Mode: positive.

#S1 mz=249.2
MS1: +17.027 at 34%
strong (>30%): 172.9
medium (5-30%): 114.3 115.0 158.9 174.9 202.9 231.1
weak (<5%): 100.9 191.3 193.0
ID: Best ion formula, uncertain: C13H29O4+. The call may need more than this one scan. Eluted at 594 s. Energy setting: 35.

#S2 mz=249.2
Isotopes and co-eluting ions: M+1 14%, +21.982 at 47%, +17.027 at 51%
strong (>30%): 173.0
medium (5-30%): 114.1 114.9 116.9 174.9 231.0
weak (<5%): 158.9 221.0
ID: Best ion formula, uncertain: C13H29O4+. The call may need more than this one scan. Eluted at 642 s. Energy setting: 35.

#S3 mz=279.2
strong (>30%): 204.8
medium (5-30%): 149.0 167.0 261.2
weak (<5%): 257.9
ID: Best ion formula, uncertain: C16H23O4+. The call may need more than this one scan. Eluted at 664 s. Energy setting: 35.

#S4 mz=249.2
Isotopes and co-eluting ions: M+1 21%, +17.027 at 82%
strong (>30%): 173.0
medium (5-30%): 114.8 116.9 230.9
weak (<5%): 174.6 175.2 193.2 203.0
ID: Best ion formula, uncertain: C13H29O4+. The call may need more than this one scan. Eluted at 693 s. Energy setting: 35.

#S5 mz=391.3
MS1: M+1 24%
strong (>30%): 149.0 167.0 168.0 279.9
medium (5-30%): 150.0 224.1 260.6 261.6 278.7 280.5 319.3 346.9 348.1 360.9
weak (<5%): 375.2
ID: Best ion formula, uncertain: C24H39O4+. The call may need more than this one scan. Eluted at 744 s. Energy setting: 35.

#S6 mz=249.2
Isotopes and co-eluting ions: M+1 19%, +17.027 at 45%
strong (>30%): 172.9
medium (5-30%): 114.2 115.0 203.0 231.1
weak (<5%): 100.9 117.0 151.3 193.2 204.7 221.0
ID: Best ion formula, uncertain: C13H29O4+. The call may need more than this one scan. Eluted at 794 s. Energy setting: 35.

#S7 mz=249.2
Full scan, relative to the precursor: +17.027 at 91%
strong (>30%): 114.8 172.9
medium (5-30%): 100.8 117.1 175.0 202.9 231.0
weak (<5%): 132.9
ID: Best ion formula, uncertain: C13H29O4+. The call may need more than this one scan. Eluted at 844 s. Energy setting: 35.

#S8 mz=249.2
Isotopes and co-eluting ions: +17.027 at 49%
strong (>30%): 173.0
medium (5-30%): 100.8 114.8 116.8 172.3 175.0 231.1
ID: Best ion formula, uncertain: C13H29O4+. The call may need more than this one scan. Eluted at 896 s. Energy setting: 35.

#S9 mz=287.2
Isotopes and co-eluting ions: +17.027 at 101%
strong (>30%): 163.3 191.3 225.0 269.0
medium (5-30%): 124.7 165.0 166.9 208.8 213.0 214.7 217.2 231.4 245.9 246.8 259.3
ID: Best ion formula, uncertain: C16H31O4+. The call may need more than this one scan. Eluted at 908 s. Energy setting: 35.

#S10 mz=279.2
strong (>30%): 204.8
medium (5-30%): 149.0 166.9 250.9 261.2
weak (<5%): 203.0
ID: Best ion formula, uncertain: C16H23O4+. The call may need more than this one scan. Eluted at 930 s. Energy setting: 35.

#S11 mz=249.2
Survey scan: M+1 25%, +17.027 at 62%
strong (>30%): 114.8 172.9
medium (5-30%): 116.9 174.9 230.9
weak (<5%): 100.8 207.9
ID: Best ion formula, uncertain: C13H29O4+. The call may need more than this one scan. Eluted at 948 s. Energy setting: 35.

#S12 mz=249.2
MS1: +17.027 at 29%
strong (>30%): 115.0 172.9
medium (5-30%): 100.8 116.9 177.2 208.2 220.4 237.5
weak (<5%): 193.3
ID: Best ion formula, uncertain: C13H29O4+. The call may need more than this one scan. Eluted at 1000 s. Energy setting: 35.

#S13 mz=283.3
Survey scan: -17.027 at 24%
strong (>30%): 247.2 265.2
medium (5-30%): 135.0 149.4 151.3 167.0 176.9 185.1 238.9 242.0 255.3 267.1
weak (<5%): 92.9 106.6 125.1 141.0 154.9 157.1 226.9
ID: Best ion formula, uncertain: C18H35O2+. The call may need more than this one scan. Eluted at 1045 s. Energy setting: 35.

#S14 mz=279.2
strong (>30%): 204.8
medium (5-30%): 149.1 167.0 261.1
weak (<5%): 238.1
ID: Best ion formula, uncertain: C16H23O4+. The call may need more than this one scan. Eluted at 1096 s. Energy setting: 35.

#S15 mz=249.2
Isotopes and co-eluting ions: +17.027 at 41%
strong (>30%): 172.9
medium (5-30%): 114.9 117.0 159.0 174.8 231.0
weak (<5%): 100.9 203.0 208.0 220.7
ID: Best ion formula, uncertain: C13H29O4+. The call may need more than this one scan. Eluted at 1102 s. Energy setting: 35.

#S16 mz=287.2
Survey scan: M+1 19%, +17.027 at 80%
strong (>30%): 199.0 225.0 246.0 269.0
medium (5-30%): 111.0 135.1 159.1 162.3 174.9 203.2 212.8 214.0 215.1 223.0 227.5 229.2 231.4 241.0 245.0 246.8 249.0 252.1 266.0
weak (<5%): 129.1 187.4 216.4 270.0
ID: Best ion formula, uncertain: C16H31O4+. The call may need more than this one scan. Eluted at 1111 s. Energy setting: 35.

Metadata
Acquired on: LTQ-FT (Thermo Fisher Scientific)
Sample metadata: a blank or control run
Dataset: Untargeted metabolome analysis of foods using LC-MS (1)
